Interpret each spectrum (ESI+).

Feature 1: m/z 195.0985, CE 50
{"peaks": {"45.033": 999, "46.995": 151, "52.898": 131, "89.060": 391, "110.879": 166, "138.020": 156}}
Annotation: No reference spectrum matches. No confident formula. By mass alone: 89.060 C4H9O2+, 45.033 C2H5O+. Possible markers: 89.060 (polyethylene glycol unit). The spectrum may be mixed. It comes off at 2.7 min.

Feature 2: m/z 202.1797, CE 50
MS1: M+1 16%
{"peaks": {"62.060": [524, "C2H8NO+"], "85.065": [166, "C5H9O+"], "102.091": [999, "C5H12NO+"], "202.180": [775, "C11H24NO2+ (precursor)"]}}
Annotation: Likely 4-Hydroxy-1-(2-hydroxyethyl)-2,2,6,6-tetramethylpiperidine, CC1(C)CC(O)CC(C)(C)N1CCO (C11H23NO2, [M+H]+). (p = 0.78). It comes off at 2.7 min.
Chance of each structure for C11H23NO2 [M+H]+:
0.78 4-Hydroxy-1-(2-hydroxyethyl)-2,2,6,6-tetramethylpiperidine, CC1(C)CC(O)CC(C)(C)N1CCO
0.04 1-(2-hydroxyethyl)-2,2,5,6-tetramethylpiperidin-4-ol, CC1C(O)CC(C)(C)N(CCO)C1C
0.04 1-(2-hydroxyethyl)-2,2,5,5-tetramethylpiperidin-4-ol, CC1(C)CN(CCO)C(C)(C)CC1O
0.14 none of these

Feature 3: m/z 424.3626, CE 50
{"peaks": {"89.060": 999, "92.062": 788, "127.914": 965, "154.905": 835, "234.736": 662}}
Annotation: Best ion formula, uncertain: C22H50NO6+. This scan alone may not settle the call. Some main peaks are unassigned, so the spectrum may be mixed. It comes off at 2.7 min.

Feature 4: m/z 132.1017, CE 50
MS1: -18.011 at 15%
{"peaks": {"44.049": [149, "C2H6N+"], "57.931": 63, "63.054": 56, "69.075": 54, "86.096": [999, "C5H12N+"]}}
Annotation: Likely formula C6H13NO2 ([M+H]+, ion C6H14NO2+). (p = 0.85). It comes off at 2.7 min.
Chance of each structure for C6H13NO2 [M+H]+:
0.14 Leucine, CC(C)CC(N)C(=O)O
0.86 none of these

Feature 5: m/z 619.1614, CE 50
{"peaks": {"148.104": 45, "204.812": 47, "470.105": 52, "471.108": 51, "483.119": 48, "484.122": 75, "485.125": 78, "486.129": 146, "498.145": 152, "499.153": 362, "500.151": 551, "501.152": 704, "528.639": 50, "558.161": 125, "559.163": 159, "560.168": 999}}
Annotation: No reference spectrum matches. Formula candidates: C35H25F2N4O3S+ (score 0.11, explains 90%). The spectrum may be mixed. It comes off at 2.7 min.

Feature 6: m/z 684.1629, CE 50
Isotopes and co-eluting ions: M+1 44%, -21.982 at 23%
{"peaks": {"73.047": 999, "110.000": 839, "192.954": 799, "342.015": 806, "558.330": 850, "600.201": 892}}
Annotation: Reads as siloxane background ion. This scan alone may not settle the call. (p = 0.93). It comes off at 2.7 min.

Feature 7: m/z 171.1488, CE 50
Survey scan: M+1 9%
{"peaks": {"41.949": 250, "46.065": [959, "C2H8N+"], "55.054": [316, "C4H7+"], "72.045": [999, "C3H6NO+"], "84.974": 223, "89.071": [789, "C3H9N2O+"], "128.025": 225, "171.149": [417, "C9H19N2O+ (precursor)"]}}
Annotation: Likely 3-Cyclohexyl-1,1-dimethylurea, CN(C)C(=O)NC1CCCCC1 (C9H18N2O, [M+H]+). (p = 0.90). It comes off at 2.7 min.
Chance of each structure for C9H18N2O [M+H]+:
0.90 3-Cyclohexyl-1,1-dimethylurea, CN(C)C(=O)NC1CCCCC1
0.10 none of these

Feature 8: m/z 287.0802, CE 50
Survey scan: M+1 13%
{"peaks": {"97.005": [510, "CH6O3P+"], "99.081": [275, "C6H11O+"], "135.021": [298, "C4H8O3P+"], "172.796": 262, "177.068": [999, "C7H14O3P+"], "180.081": 751, "212.076": 280, "214.861": 294}}
Annotation: Best ion formula, uncertain: C9H21O6P2+. This scan alone may not settle the call. (p = 0.70). It comes off at 2.7 min.
Chance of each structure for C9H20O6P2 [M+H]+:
0.31 CCC1(COP(C)(=O)OC)COP(C)(=O)OC1
0.69 none of these

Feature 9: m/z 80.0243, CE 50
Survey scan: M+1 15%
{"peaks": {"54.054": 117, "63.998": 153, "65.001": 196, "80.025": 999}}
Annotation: The ion is C2H7OS+. The selected precursor is its M+1 isotope peak. It comes off at 2.7 min.

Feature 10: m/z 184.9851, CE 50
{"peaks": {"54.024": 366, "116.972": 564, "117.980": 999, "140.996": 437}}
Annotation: Reads as inorganic or metal-containing ion. This scan alone may not settle the call. (p = 0.78). It comes off at 2.7 min.

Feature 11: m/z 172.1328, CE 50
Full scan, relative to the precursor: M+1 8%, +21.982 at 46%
{"peaks": {"46.065": [259, "C2H8N+"], "55.054": [301, "C4H7+"], "67.054": [999, "C5H7+"], "109.101": [630, "C8H13+"]}}
Annotation: Likely formula C9H17NO2 ([M+H]+, ion C9H18NO2+). (p = 0.87). It comes off at 2.7 min.

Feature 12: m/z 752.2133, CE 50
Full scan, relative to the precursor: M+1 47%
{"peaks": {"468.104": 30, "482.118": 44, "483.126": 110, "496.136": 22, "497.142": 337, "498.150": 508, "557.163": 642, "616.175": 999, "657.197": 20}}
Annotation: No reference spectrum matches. Formula candidates: C32H38N3O18+ (score 0.73, explains 97%). The first would be C32H37N3O18 as [M+H]+. If C32H38N3O18+: peaks explained: 616.175 C28H30N3O13+, 498.150 C24H24N3O9+, 482.118 C23H20N3O9+. It comes off at 2.7 min.

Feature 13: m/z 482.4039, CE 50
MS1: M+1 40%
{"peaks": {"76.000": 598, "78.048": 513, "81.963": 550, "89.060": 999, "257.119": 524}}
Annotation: Best ion formula, uncertain: C25H56NO7+. This scan alone may not settle the call. It comes off at 2.7 min.

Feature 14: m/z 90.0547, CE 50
{"peaks": {"43.910": 96, "44.049": [999, "C2H6N+"], "72.081": 249, "72.100": 99}}
Annotation: Likely formula C3H7NO2 ([M+H]+, ion C3H8NO2+). (p = 0.84). It comes off at 2.7 min.
Chance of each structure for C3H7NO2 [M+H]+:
0.34 Sarcosine, CNCC(=O)O
0.66 none of these

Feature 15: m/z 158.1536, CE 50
{"peaks": {"50.054": 129, "58.065": [626, "C3H8N+"], "107.847": 127, "123.117": [160, "C9H15+"], "153.937": 135, "158.154": [999, "C9H20NO+ (precursor)"]}}
Annotation: Likely formula C9H19NO ([M+H]+, ion C9H20NO+). (p = 0.72). It comes off at 2.7 min.
Chance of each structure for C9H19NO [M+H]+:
0.37 2,2,6,6-Tetramethyl-4-piperidinol, CC1(C)CC(O)CC(C)(C)N1
0.63 none of these

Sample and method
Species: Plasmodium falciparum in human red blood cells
Instrument: Thermo Orbitrap Exploris 240
Health: infected
Treatment: vehicle (DMSO)
Material: red blood cells
Time: 12 h
Strain: PfD7-GFP
Run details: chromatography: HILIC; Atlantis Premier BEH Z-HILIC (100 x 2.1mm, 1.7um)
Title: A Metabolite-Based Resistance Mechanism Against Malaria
